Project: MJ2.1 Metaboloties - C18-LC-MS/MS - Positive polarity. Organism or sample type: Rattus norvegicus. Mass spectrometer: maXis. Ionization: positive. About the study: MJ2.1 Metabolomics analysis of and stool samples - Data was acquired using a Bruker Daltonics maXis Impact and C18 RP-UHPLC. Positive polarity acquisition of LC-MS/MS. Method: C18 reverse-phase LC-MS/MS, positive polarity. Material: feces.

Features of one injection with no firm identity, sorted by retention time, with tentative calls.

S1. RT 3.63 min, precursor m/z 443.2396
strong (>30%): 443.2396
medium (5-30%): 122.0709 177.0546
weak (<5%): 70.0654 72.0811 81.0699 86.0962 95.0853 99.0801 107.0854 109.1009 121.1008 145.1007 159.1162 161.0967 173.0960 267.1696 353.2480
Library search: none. No formula scored well. Low-mass fragments fit 159.1162 C12H15+, 145.1007 C11H13+, 122.0709 C6H8N3+, 121.1008 C9H13+, 109.1009 C8H13+, 107.0854 C8H11+, 95.0853 C7H11+, 86.0962 C5H12N+, 81.0699 C6H9+, 72.0811 C4H10N+, 70.0654 C4H8N+. Commonly read as 86.0962 (leucine or isoleucine immonium), 70.0654 (proline immonium), though other structures fit.

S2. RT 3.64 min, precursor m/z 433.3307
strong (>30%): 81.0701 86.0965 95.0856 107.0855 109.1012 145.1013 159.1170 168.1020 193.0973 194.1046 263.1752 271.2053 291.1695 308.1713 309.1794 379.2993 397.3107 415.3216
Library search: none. No formula scored well. Losses from the precursor: H2O to 415.3216, 2 H2O to 397.3107, 3 H2O to 379.2993. Low-mass fragments fit 159.1170 C12H15+, 145.1013 C11H13+, 109.1012 C8H13+, 107.0855 C8H11+, 95.0856 C7H11+, 86.0965 C5H12N+, 81.0701 C6H9+. Commonly read as 86.0965 (leucine or isoleucine immonium), though other structures fit.

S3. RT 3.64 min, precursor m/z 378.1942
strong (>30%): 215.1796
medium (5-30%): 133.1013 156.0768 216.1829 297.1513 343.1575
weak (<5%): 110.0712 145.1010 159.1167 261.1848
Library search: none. No formula scored well. Low-mass fragments fit 156.0768 C6H10N3O2+, 133.1013 C10H13+.

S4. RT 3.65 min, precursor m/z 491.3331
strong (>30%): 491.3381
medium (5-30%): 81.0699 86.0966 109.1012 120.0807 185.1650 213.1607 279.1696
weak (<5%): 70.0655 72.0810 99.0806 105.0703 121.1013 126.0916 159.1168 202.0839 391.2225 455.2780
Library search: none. No formula scored well. Low-mass fragments fit 159.1168 C12H15+, 126.0916 C7H12NO+, 121.1013 C9H13+, 120.0807 C8H10N+, 109.1012 C8H13+, 105.0703 C8H9+, 99.0806 C6H11O+, 86.0966 C5H12N+, 81.0699 C6H9+, 72.0810 C4H10N+, 70.0655 C4H8N+. Commonly read as 120.0807 (phenylalanine immonium), 86.0966 (leucine or isoleucine immonium), 70.0655 (proline immonium), though other structures fit.

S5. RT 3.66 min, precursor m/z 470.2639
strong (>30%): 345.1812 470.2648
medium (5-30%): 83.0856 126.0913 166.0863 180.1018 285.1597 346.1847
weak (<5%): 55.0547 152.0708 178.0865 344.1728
Best ion formula, uncertain: C26H36N3O5+. May be an in-source fragment.
Assigned peaks: 55.0547: C4H7+; 83.0856: C6H11+; 126.0913: C7H12NO+; 166.0863: C9H12NO2+; 178.0865: C10H12NO2+; 180.1018: C10H14NO2+; 285.1597: C17H21N2O2+; 345.1812: C19H25N2O4+; 470.2648: precursor

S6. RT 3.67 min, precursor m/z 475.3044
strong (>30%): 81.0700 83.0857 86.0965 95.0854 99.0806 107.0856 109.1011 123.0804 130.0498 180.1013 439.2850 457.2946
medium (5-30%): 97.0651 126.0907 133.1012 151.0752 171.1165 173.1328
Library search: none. No formula scored well. Losses from the precursor: H2O to 457.2946, 2 H2O to 439.2850. Low-mass fragments fit 173.1328 C13H17+, 171.1165 C13H15+, 133.1012 C10H13+, 130.0498 C5H8NO3+, 123.0804 C8H11O+, 109.1011 C8H13+, 107.0856 C8H11+, 99.0806 C6H11O+, 97.0651 C6H9O+, 95.0854 C7H11+, 86.0965 C5H12N+, 83.0857 C6H11+, 81.0700 C6H9+. Commonly read as 86.0965 (leucine or isoleucine immonium), though other structures fit.

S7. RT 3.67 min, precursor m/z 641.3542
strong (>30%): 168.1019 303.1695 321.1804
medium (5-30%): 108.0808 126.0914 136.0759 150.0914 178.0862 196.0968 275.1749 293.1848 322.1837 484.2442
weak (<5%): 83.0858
Best ion formula, uncertain: C34H49N4O8+. This ion alone may not settle the call.
Assigned peaks: 108.0808: C7H10N+; 126.0914: C7H12NO+; 136.0759: C8H10NO+; 150.0914: C9H12NO+; 168.1019: C9H14NO2+; 178.0862: C10H12NO2+; 196.0968: C10H14NO3+; 275.1749: C16H23N2O2+; 293.1848: C16H25N2O3+; 303.1695: C17H23N2O3+; 321.1804: C17H25N2O4+; 484.2442: C26H34N3O6+

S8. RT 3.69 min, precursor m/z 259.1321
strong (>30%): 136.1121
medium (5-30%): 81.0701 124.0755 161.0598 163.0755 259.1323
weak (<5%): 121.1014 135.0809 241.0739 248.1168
Ion formula C16H19O3+; adduct and structure open. This scan alone may not settle the call. Much of the strong signal is not assigned to this ion.
